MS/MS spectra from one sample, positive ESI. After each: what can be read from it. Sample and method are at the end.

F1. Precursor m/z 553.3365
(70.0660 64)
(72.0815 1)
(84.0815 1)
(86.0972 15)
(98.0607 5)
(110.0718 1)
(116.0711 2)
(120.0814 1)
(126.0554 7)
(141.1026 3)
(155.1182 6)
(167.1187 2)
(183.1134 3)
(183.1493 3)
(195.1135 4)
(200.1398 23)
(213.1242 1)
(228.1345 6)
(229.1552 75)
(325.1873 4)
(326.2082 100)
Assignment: Tentatively CCC(C)C(NC(=O)C(N)CC(N)=O)C(=O)N1CCCC1C(=O)N1CCCC1C(=O)NC(CC(C)C)C(=O)O or a related isomer (C26H44N6O7, [M+H]+). A better scan would help confirm this. Estimated probability 0.52. tR 305 s.
Assigned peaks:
  70.0660 = C4H8N+
  86.0972 = C5H12N+
  98.0607 = C5H8NO+
  126.0554 = C6H8NO2+
  155.1182 = C8H15N2O+
  195.1135 = C10H15N2O2+
  200.1398 = C9H18N3O2+
  228.1345 = C10H18N3O3+
  229.1552 = C11H21N2O3+
  326.2082 = C16H28N3O4+
Possible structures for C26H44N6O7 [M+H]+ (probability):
  0.30 CCC(C)C(NC(=O)C(N)CC(N)=O)C(=O)N1CCCC1C(=O)N1CCCC1C(=O)NC(CC(C)C)C(=O)O
  0.09 CCC(C)C(NC(=O)C1CCCN1C(=O)C1CCCN1C(=O)C(NC(=O)C(N)CC(N)=O)C(C)CC)C(=O)O (in silico)
  0.61 none of these

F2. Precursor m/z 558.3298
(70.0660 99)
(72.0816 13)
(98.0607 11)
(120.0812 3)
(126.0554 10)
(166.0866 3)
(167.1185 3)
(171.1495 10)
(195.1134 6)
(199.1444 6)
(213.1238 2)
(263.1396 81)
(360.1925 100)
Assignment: Likely CC(C)C(N)C(=O)NC(C(=O)N1CCCC1C(=O)N1CCCC1C(=O)NC(Cc1ccccc1)C(=O)O)C(C)C or a close isomer (C29H43N5O6, [M+H]+). Estimated probability 0.77. tR 305 s.
Assigned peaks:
  70.0660 = C4H8N+
  72.0816 = C4H10N+
  98.0607 = C5H8NO+
  126.0554 = C6H8NO2+
  171.1495 = C9H19N2O+
  195.1134 = C10H15N2O2+
  199.1444 = C10H19N2O2+
  263.1396 = C14H19N2O3+
  360.1925 = C19H26N3O4+
Possible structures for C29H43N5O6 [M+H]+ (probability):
  0.77 CC(C)C(N)C(=O)NC(C(=O)N1CCCC1C(=O)N1CCCC1C(=O)NC(Cc1ccccc1)C(=O)O)C(C)C
  0.23 none of these

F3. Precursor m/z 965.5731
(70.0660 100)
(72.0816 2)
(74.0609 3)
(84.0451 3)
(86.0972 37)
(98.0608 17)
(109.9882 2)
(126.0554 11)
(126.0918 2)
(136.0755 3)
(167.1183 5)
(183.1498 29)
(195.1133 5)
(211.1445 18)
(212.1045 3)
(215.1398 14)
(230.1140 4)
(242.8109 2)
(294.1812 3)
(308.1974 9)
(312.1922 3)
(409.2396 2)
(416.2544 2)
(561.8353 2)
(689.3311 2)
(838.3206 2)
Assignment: Best ion formula, uncertain: C45H77N10O13+. Estimated probability 0.61. tR 305 s.
Assigned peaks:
  70.0660 = C4H8N+
  86.0972 = C5H12N+
  98.0608 = C5H8NO+
  126.0554 = C6H8NO2+
  167.1183 = C9H15N2O+
  183.1498 = C10H19N2O+
  195.1133 = C10H15N2O2+
  211.1445 = C11H19N2O2+
  215.1398 = C10H19N2O3+
  308.1974 = C16H26N3O3+
Possible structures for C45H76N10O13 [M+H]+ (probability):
  0.12 CCC(C)C(N)C(=O)N1CCCC1C(=O)N1CCCC1C(=O)NC(CC(C)C)C(=O)NC(C(=O)NC(CCC(N)=O)C(=O)NC(C(=O)N1CCCC1C(=O)NC(C(=O)O)C(C)C)C(C)O)C(C)O
  0.88 none of these

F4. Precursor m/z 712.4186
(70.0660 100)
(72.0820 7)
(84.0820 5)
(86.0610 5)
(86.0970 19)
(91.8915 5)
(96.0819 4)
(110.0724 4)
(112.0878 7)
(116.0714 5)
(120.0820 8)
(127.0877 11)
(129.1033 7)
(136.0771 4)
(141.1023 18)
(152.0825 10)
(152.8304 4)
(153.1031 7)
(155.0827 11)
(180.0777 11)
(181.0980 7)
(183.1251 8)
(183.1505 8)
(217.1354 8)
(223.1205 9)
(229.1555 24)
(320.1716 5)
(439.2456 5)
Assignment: By mass alone: 153.1031 C8H13N2O+, 152.0825 C7H10N3O+, 141.1023 C7H13N2O+, 86.0970 C5H12N+. Commonly read as 86.0970 (leucine or isoleucine immonium), though other structures fit. tR 308 s.

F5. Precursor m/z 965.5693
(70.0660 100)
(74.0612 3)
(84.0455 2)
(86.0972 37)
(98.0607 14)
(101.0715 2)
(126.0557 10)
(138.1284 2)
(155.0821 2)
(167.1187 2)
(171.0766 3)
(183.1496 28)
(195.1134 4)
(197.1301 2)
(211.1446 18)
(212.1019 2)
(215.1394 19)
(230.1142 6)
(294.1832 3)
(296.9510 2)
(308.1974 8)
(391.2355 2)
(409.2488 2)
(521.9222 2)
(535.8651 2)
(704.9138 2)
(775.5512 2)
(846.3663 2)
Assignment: Best ion formula, uncertain: C45H77N10O13+. Estimated probability 0.61. tR 308 s.
Assigned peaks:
  70.0660 = C4H8N+
  86.0972 = C5H12N+
  98.0607 = C5H8NO+
  126.0557 = C6H8NO2+
  183.1496 = C10H19N2O+
  195.1134 = C10H15N2O2+
  211.1446 = C11H19N2O2+
  215.1394 = C10H19N2O3+
  230.1142 = C9H16N3O4+
  308.1974 = C16H26N3O3+
Possible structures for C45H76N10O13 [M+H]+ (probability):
  0.12 CCC(C)C(N)C(=O)N1CCCC1C(=O)N1CCCC1C(=O)NC(CC(C)C)C(=O)NC(C(=O)NC(CCC(N)=O)C(=O)NC(C(=O)N1CCCC1C(=O)NC(C(=O)O)C(C)C)C(C)O)C(C)O
  0.88 none of these

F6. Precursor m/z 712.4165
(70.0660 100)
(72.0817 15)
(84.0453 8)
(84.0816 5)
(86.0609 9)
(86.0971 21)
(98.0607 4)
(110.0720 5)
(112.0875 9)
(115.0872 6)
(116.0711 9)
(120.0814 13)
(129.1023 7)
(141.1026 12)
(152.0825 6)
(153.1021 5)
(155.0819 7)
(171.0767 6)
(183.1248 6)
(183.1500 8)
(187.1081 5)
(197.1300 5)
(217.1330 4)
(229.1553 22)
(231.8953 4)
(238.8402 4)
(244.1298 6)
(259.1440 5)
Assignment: Best ion formula, uncertain: C33H56N7O10+. What was isolated is the M+2 isotope of that ion. Estimated probability 0.58. tR 309 s.

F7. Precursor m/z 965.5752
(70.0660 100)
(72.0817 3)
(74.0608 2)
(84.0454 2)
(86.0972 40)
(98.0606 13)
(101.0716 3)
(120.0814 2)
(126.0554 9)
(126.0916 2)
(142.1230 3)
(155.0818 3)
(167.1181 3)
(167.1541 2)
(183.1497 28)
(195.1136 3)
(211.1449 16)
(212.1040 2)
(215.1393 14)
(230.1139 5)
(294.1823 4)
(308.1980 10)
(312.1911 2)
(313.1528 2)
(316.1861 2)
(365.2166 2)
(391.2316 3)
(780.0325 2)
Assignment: By mass alone: 126.0554 C6H8NO2+, 98.0606 C5H8NO+, 86.0972 C5H12N+. Commonly read as 86.0972 (leucine or isoleucine immonium), though other structures fit. tR 310 s.

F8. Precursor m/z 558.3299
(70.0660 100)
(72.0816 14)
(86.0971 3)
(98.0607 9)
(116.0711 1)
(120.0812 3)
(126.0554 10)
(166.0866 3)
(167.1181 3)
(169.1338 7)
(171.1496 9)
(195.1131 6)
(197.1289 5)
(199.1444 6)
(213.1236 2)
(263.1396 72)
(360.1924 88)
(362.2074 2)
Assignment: Likely CC(C)C(N)C(=O)NC(C(=O)N1CCCC1C(=O)N1CCCC1C(=O)NC(Cc1ccccc1)C(=O)O)C(C)C or a close isomer (C29H43N5O6, [M+H]+). Estimated probability 0.77. tR 311 s.
Assigned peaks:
  70.0660 = C4H8N+
  72.0816 = C4H10N+
  98.0607 = C5H8NO+
  126.0554 = C6H8NO2+
  169.1338 = C9H17N2O+
  171.1496 = C9H19N2O+
  195.1131 = C10H15N2O2+
  197.1289 = C10H17N2O2+
  199.1444 = C10H19N2O2+
  263.1396 = C14H19N2O3+
  360.1924 = C19H26N3O4+
Possible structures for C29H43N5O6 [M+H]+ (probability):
  0.77 CC(C)C(N)C(=O)NC(C(=O)N1CCCC1C(=O)N1CCCC1C(=O)NC(Cc1ccccc1)C(=O)O)C(C)C
  0.23 none of these

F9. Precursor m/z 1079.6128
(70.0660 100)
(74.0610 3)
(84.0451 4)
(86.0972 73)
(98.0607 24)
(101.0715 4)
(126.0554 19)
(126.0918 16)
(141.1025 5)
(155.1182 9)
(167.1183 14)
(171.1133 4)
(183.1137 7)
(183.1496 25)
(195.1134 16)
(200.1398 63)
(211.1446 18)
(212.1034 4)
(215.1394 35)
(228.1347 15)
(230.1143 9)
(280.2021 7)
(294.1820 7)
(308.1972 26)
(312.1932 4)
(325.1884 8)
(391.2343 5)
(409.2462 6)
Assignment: Tentatively CCC(C)C(NC(=O)C(N)CC(N)=O)C(=O)N1CCCC1C(=O)N1CCCC1C(=O)NC(CC(C)C)C(=O)NC(C(=O)NC(CCC(N)=O)C(=O)NC(C(=O)N1CCCC1C(=O)NC(C(=O)O)C(C)C)C(C)O)C(C)O or a related isomer (C49H82N12O15, [M+H]+). Estimated probability 0.52. tR 311 s.
Assigned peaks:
  70.0660 = C4H8N+
  86.0972 = C5H12N+
  98.0607 = C5H8NO+
  126.0554 = C6H8NO2+
  126.0918 = C7H12NO+
  141.1025 = C7H13N2O+
  155.1182 = C8H15N2O+
  167.1183 = C9H15N2O+
  183.1137 = C9H15N2O2+
  183.1496 = C10H19N2O+
  195.1134 = C10H15N2O2+
  200.1398 = C9H18N3O2+
  211.1446 = C11H19N2O2+
  212.1034 = C9H14N3O3+
  215.1394 = C10H19N2O3+
  228.1347 = C10H18N3O3+
  230.1143 = C9H16N3O4+
  280.2021 = C15H26N3O2+
  294.1820 = C15H24N3O3+
  308.1972 = C16H26N3O3+
Possible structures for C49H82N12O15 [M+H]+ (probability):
  0.25 CCC(C)C(NC(=O)C(N)CC(N)=O)C(=O)N1CCCC1C(=O)N1CCCC1C(=O)NC(CC(C)C)C(=O)NC(C(=O)NC(CCC(N)=O)C(=O)NC(C(=O)N1CCCC1C(=O)NC(C(=O)O)C(C)C)C(C)O)C(C)O
  0.75 none of these

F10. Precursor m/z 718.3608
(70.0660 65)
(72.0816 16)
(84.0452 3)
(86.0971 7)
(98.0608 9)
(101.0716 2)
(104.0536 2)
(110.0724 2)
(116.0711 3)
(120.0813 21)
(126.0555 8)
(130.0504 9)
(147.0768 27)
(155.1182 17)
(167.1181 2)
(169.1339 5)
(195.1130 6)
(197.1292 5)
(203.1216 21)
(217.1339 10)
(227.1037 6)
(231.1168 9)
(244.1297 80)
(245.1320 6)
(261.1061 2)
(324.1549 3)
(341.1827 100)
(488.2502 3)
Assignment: Tentatively CSCCC(NC(=O)C(N)C(C)C)C(=O)NC(Cc1ccccc1)C(=O)N1CCCC1C(=O)N1CCCC1C(=O)NC(CCC(N)=O)C(=O)O or a related isomer (C34H51N7O8S, [M+H]+). Estimated probability 0.58. tR 312 s.
Assigned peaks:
  70.0660 = C4H8N+
  72.0816 = C4H10N+
  86.0971 = C5H12N+
  98.0608 = C5H8NO+
  120.0813 = C8H10N+
  126.0555 = C6H8NO2+
  130.0504 = C5H8NO3+
  147.0768 = C5H11N2O3+
  155.1182 = C8H15N2O+
  169.1339 = C9H17N2O+
  195.1130 = C10H15N2O2+
  197.1292 = C10H17N2O2+
  203.1216 = C9H19N2OS+
  217.1339 = C13H17N2O+
  227.1037 = C10H15N2O4+
  244.1297 = C10H18N3O4+
  341.1827 = C15H25N4O5+
Possible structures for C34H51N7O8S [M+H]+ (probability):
  0.58 CSCCC(NC(=O)C(N)C(C)C)C(=O)NC(Cc1ccccc1)C(=O)N1CCCC1C(=O)N1CCCC1C(=O)NC(CCC(N)=O)C(=O)O
  0.42 none of these

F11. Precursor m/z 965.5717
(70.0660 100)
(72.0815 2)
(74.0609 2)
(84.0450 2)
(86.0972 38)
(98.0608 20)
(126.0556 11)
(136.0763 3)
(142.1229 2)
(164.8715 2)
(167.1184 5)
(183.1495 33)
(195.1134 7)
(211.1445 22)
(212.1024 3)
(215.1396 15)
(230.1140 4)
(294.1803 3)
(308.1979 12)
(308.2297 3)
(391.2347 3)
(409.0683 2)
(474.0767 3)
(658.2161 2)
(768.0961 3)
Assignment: Best ion formula, uncertain: C45H77N10O13+. Estimated probability 0.61. tR 312 s.
Assigned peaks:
  70.0660 = C4H8N+
  86.0972 = C5H12N+
  98.0608 = C5H8NO+
  126.0556 = C6H8NO2+
  167.1184 = C9H15N2O+
  183.1495 = C10H19N2O+
  195.1134 = C10H15N2O2+
  211.1445 = C11H19N2O2+
  215.1396 = C10H19N2O3+
  230.1140 = C9H16N3O4+
  308.1979 = C16H26N3O3+
Possible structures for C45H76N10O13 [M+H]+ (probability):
  0.12 CCC(C)C(N)C(=O)N1CCCC1C(=O)N1CCCC1C(=O)NC(CC(C)C)C(=O)NC(C(=O)NC(CCC(N)=O)C(=O)NC(C(=O)N1CCCC1C(=O)NC(C(=O)O)C(C)C)C(C)O)C(C)O
  0.88 none of these

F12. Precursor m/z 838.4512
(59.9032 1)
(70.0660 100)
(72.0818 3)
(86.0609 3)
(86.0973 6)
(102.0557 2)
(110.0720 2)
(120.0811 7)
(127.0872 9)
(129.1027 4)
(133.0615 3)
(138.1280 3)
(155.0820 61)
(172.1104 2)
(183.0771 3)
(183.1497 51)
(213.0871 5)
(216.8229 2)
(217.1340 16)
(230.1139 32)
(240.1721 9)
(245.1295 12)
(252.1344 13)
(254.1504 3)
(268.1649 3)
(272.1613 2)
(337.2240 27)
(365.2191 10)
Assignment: Tentatively CCC(C)C(NC(=O)C1CCCN1C(=O)CNC(=O)C1CCCN1C(=O)C(Cc1ccccc1)NC(=O)C1CCCN1)C(=O)N1CCCC1C(=O)NC(CC(N)=O)C(=O)O or a related isomer (C41H59N9O10, [M+H]+). Estimated probability 0.51. tR 312 s.
Assigned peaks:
  70.0660 = C4H8N+
  86.0973 = C5H12N+
  120.0811 = C8H10N+
  127.0872 = C6H11N2O+
  129.1027 = C6H13N2O+
  155.0820 = C7H11N2O2+
  183.1497 = C10H19N2O+
  213.0871 = C9H13N2O4+
  217.1340 = C13H17N2O+
  230.1139 = C9H16N3O4+
  240.1721 = C12H22N3O2+
  245.1295 = C14H17N2O2+
  252.1344 = C12H18N3O3+
Possible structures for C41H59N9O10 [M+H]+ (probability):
  0.42 CCC(C)C(NC(=O)C1CCCN1C(=O)CNC(=O)C1CCCN1C(=O)C(Cc1ccccc1)NC(=O)C1CCCN1)C(=O)N1CCCC1C(=O)NC(CC(N)=O)C(=O)O
  0.03 CC(C)CC(NC(=O)C1CCCN1C(=O)CNC(=O)C1CCCN1C(=O)C(Cc1ccccc1)NC(=O)C1CCCN1)C(=O)N1CCCC1C(=O)NC(CC(N)=O)C(=O)O (in silico)
  0.55 none of these

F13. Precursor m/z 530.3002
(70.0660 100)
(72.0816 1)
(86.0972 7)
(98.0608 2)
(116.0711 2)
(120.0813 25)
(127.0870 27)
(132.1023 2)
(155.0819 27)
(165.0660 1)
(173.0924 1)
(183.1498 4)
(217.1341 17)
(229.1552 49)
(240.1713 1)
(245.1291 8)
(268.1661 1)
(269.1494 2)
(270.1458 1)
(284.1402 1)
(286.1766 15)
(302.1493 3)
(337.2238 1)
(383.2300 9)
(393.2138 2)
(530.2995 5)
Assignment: Tentatively CCC(C)C(NC(=O)C1CCCN1C(=O)CNC(=O)C1CCCN1C(=O)C(N)Cc1ccccc1)C(=O)O or a related isomer (C27H39N5O6, [M+H]+). Estimated probability 0.53. tR 313 s.
Assigned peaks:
  70.0660 = C4H8N+
  86.0972 = C5H12N+
  120.0813 = C8H10N+
  127.0870 = C6H11N2O+
  155.0819 = C7H11N2O2+
  183.1498 = C10H19N2O+
  217.1341 = C13H17N2O+
  229.1552 = C11H21N2O3+
  245.1291 = C14H17N2O2+
  286.1766 = C13H24N3O4+
  383.2300 = C18H31N4O5+
  530.2995 = C27H40N5O6+ precursor
Possible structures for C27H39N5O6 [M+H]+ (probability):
  0.40 CCC(C)C(NC(=O)C1CCCN1C(=O)CNC(=O)C1CCCN1C(=O)C(N)Cc1ccccc1)C(=O)O
  0.04 CC(C)CC(NC(=O)C1CCCN1C(=O)CNC(=O)C1CCCN1C(=O)C(N)Cc1ccccc1)C(=O)O (in silico)
  0.56 none of these

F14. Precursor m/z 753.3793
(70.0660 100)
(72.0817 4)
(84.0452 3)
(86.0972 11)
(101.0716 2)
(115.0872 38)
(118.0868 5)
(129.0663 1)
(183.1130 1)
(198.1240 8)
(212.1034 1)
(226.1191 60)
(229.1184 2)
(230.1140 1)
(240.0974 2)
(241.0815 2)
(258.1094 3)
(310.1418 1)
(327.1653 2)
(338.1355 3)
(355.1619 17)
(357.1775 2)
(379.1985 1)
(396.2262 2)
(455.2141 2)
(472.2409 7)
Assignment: Ion C33H53N8O12+, likely [M+H]+ of C33H52N8O12; structure open. Estimated probability 0.78. tR 314 s.
Assigned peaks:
  70.0660 = C4H8N+
  86.0972 = C5H12N+
  115.0872 = C5H11N2O+
  118.0868 = C5H12NO2+
  198.1240 = C9H16N3O2+
  226.1191 = C10H16N3O3+
Possible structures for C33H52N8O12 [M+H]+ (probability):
  0.06 CC(C)CC(NC(=O)CNC(=O)C1CCC(=O)N1)C(=O)N1CCCC1C(=O)NC(CCC(N)=O)C(=O)NC(CCC(=O)O)C(=O)NC(C(=O)O)C(C)C (in silico)
  0.04 CCC(C)C(NC(=O)CNC(=O)C1CCC(=O)N1)C(=O)N1CCCC1C(=O)NC(CCC(N)=O)C(=O)NC(CCC(=O)O)C(=O)NC(C(=O)O)C(C)C (in silico)
  0.90 none of these

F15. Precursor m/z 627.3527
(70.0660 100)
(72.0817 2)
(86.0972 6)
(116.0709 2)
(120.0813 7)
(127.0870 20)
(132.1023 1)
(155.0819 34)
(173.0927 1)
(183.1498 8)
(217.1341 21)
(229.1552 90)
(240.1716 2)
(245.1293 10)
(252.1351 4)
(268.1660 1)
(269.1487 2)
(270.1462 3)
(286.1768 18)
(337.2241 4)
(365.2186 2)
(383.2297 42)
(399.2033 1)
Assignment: Likely Isoleucine, L-prolyl-phenylalanyl-prolylglycyl-prolyl-, CCC(C)C(NC(=O)C1CCCN1C(=O)CNC(=O)C1CCCN1C(=O)C(Cc1ccccc1)NC(=O)C1CCCN1)C(=O)O or a close isomer (C32H46N6O7, [M+H]+). Estimated probability 0.74. tR 315 s.
Assigned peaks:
  70.0660 = C4H8N+
  86.0972 = C5H12N+
  120.0813 = C8H10N+
  127.0870 = C6H11N2O+
  155.0819 = C7H11N2O2+
  183.1498 = C10H19N2O+
  217.1341 = C13H17N2O+
  229.1552 = C11H21N2O3+
  245.1293 = C14H17N2O2+
  286.1768 = C13H24N3O4+
  383.2297 = C18H31N4O5+
Possible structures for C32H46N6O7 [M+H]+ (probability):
  0.74 Isoleucine, L-prolyl-phenylalanyl-prolylglycyl-prolyl-, CCC(C)C(NC(=O)C1CCCN1C(=O)CNC(=O)C1CCCN1C(=O)C(Cc1ccccc1)NC(=O)C1CCCN1)C(=O)O
  0.26 none of these

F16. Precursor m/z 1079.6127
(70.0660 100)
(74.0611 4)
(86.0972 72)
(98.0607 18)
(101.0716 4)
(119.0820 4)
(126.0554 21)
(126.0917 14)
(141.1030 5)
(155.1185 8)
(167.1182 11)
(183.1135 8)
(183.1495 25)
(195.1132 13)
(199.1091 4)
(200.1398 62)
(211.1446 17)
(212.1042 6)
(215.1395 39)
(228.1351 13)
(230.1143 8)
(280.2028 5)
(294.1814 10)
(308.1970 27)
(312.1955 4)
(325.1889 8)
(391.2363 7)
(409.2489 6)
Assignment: Tentatively CCC(C)C(NC(=O)C(N)CC(N)=O)C(=O)N1CCCC1C(=O)N1CCCC1C(=O)NC(CC(C)C)C(=O)NC(C(=O)NC(CCC(N)=O)C(=O)NC(C(=O)N1CCCC1C(=O)NC(C(=O)O)C(C)C)C(C)O)C(C)O or a related isomer (C49H82N12O15, [M+H]+). Estimated probability 0.52. tR 317 s.
Assigned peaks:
  70.0660 = C4H8N+
  86.0972 = C5H12N+
  98.0607 = C5H8NO+
  126.0554 = C6H8NO2+
  126.0917 = C7H12NO+
  141.1030 = C7H13N2O+
  155.1185 = C8H15N2O+
  167.1182 = C9H15N2O+
  183.1135 = C9H15N2O2+
  183.1495 = C10H19N2O+
  195.1132 = C10H15N2O2+
  200.1398 = C9H18N3O2+
  211.1446 = C11H19N2O2+
  212.1042 = C9H14N3O3+
  215.1395 = C10H19N2O3+
  228.1351 = C10H18N3O3+
  230.1143 = C9H16N3O4+
  280.2028 = C15H26N3O2+
  294.1814 = C15H24N3O3+
  308.1970 = C16H26N3O3+
  409.2489 = C25H33N2O3+
Possible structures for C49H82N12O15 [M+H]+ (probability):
  0.25 CCC(C)C(NC(=O)C(N)CC(N)=O)C(=O)N1CCCC1C(=O)N1CCCC1C(=O)NC(CC(C)C)C(=O)NC(C(=O)NC(CCC(N)=O)C(=O)NC(C(=O)N1CCCC1C(=O)NC(C(=O)O)C(C)C)C(C)O)C(C)O
  0.75 none of these

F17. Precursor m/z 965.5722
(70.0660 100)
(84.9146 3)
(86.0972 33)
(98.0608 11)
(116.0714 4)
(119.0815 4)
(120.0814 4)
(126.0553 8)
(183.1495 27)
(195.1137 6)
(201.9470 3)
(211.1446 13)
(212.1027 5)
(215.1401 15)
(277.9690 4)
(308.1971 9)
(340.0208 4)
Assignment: Best ion formula, uncertain: C45H77N10O13+. Estimated probability 0.61. tR 317 s.
Assigned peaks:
  70.0660 = C4H8N+
  86.0972 = C5H12N+
  98.0608 = C5H8NO+
  116.0714 = C5H10NO2+
  120.0814 = C8H10N+
  126.0553 = C6H8NO2+
  183.1495 = C10H19N2O+
  195.1137 = C10H15N2O2+
  211.1446 = C11H19N2O2+
  212.1027 = C9H14N3O3+
  215.1401 = C10H19N2O3+
  308.1971 = C16H26N3O3+
Possible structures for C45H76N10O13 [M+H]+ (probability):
  0.12 CCC(C)C(N)C(=O)N1CCCC1C(=O)N1CCCC1C(=O)NC(CC(C)C)C(=O)NC(C(=O)NC(CCC(N)=O)C(=O)NC(C(=O)N1CCCC1C(=O)NC(C(=O)O)C(C)C)C(C)O)C(C)O
  0.88 none of these

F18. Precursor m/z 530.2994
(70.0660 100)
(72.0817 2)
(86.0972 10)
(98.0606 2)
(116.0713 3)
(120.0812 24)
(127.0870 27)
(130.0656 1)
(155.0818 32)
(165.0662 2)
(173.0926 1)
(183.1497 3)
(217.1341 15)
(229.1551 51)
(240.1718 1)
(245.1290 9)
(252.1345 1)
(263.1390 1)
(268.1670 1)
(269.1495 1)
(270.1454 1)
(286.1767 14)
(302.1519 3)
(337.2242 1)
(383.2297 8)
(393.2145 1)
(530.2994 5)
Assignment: Tentatively CCC(C)C(NC(=O)C1CCCN1C(=O)CNC(=O)C1CCCN1C(=O)C(N)Cc1ccccc1)C(=O)O or a related isomer (C27H39N5O6, [M+H]+). Estimated probability 0.53. tR 319 s.
Assigned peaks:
  70.0660 = C4H8N+
  86.0972 = C5H12N+
  120.0812 = C8H10N+
  127.0870 = C6H11N2O+
  155.0818 = C7H11N2O2+
  217.1341 = C13H17N2O+
  229.1551 = C11H21N2O3+
  245.1290 = C14H17N2O2+
  286.1767 = C13H24N3O4+
  383.2297 = C18H31N4O5+
  530.2994 = C27H40N5O6+ precursor
Possible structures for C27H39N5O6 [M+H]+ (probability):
  0.40 CCC(C)C(NC(=O)C1CCCN1C(=O)CNC(=O)C1CCCN1C(=O)C(N)Cc1ccccc1)C(=O)O
  0.04 CC(C)CC(NC(=O)C1CCCN1C(=O)CNC(=O)C1CCCN1C(=O)C(N)Cc1ccccc1)C(=O)O (in silico)
  0.56 none of these

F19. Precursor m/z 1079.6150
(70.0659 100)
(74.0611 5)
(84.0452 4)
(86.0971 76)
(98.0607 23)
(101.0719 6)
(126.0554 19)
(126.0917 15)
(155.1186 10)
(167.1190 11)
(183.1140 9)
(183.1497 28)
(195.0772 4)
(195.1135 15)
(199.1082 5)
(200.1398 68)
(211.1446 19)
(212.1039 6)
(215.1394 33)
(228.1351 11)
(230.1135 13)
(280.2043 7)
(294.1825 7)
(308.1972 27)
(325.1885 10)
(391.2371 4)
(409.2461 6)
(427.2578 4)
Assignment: Tentatively CCC(C)C(NC(=O)C(N)CC(N)=O)C(=O)N1CCCC1C(=O)N1CCCC1C(=O)NC(CC(C)C)C(=O)NC(C(=O)NC(CCC(N)=O)C(=O)NC(C(=O)N1CCCC1C(=O)NC(C(=O)O)C(C)C)C(C)O)C(C)O or a related isomer (C49H82N12O15, [M+H]+). Estimated probability 0.52. tR 319 s.
Assigned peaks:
  70.0659 = C4H8N+
  74.0611 = C3H8NO+
  86.0971 = C5H12N+
  98.0607 = C5H8NO+
  101.0719 = C4H9N2O+
  126.0554 = C6H8NO2+
  126.0917 = C7H12NO+
  155.1186 = C8H15N2O+
  167.1190 = C9H15N2O+
  183.1140 = C9H15N2O2+
  183.1497 = C10H19N2O+
  195.0772 = C9H11N2O3+
  195.1135 = C10H15N2O2+
  199.1082 = C9H15N2O3+
  200.1398 = C9H18N3O2+
  211.1446 = C11H19N2O2+
  212.1039 = C9H14N3O3+
  215.1394 = C10H19N2O3+
  228.1351 = C10H18N3O3+
  230.1135 = C9H16N3O4+
  294.1825 = C15H24N3O3+
  308.1972 = C16H26N3O3+
Possible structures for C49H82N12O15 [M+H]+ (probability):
  0.25 CCC(C)C(NC(=O)C(N)CC(N)=O)C(=O)N1CCCC1C(=O)N1CCCC1C(=O)NC(CC(C)C)C(=O)NC(C(=O)NC(CCC(N)=O)C(=O)NC(C(=O)N1CCCC1C(=O)NC(C(=O)O)C(C)C)C(C)O)C(C)O
  0.75 none of these

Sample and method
Species: Bacteroides thetaiotaomicron
Mass spectrometer: Q Exactive
Preparation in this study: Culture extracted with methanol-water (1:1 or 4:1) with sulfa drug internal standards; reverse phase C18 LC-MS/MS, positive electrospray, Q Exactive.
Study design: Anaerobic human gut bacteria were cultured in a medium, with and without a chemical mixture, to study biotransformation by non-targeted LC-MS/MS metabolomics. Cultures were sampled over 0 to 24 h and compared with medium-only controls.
This injection: extract: methanol-water 1:1; strain: VPI-5482; time: 6 h; treatment: no chemical mixture (control); method: C18 reverse phase, positive ESI, Q Exactive
Study: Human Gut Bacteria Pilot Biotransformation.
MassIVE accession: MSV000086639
